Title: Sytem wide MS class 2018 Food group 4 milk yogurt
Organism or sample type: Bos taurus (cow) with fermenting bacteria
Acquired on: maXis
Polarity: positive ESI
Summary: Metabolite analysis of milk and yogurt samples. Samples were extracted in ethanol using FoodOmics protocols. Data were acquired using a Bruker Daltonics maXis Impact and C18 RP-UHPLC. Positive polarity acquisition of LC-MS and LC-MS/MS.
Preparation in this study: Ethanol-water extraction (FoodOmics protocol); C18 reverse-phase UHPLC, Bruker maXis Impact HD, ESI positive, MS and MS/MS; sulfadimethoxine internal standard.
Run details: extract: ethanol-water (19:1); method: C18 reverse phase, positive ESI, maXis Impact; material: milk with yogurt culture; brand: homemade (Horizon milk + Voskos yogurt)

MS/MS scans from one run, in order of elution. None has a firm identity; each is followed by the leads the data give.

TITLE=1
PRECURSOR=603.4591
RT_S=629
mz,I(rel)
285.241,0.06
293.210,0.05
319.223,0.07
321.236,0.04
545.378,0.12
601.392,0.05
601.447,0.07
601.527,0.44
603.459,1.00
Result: Ion formula C35H64NaO6+; adduct and structure open. This scan alone may not settle the call.

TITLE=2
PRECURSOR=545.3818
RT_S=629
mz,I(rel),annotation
99.080,0.03,C6H11O+
243.159,0.17,C13H23O4+
245.227,0.02,C18H29+
263.241,0.02,
265.141,0.05,C13H22NaO4+
353.268,0.02,
407.316,0.08,C25H43O4+
408.324,0.03,C25H44O4+•
429.300,0.06,
430.303,0.02,
435.347,0.14,C27H47O4+
436.354,0.05,
457.327,0.10,
458.337,0.02,
459.336,0.02,
463.383,0.02,
545.381,1.00,C31H54NaO6+ precursor
Result: Tentative composition C31H54NaO6+.

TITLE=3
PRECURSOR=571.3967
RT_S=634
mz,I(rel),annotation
127.112,0.04,C8H15O+
128.118,0.02,
135.117,0.02,C10H15+
261.217,0.02,
271.190,0.14,C15H27O4+
272.192,0.02,
293.171,0.12,
405.300,0.05,
406.302,0.03,
427.283,0.07,C25H40NaO4+
428.286,0.02,
461.364,0.13,C29H49O4+
462.367,0.07,
465.395,0.03,C29H53O4+
483.342,0.10,
484.349,0.03,
569.311,0.02,
571.397,1.00,C33H56NaO6+ precursor
Result: Tentative composition C33H56NaO6+.
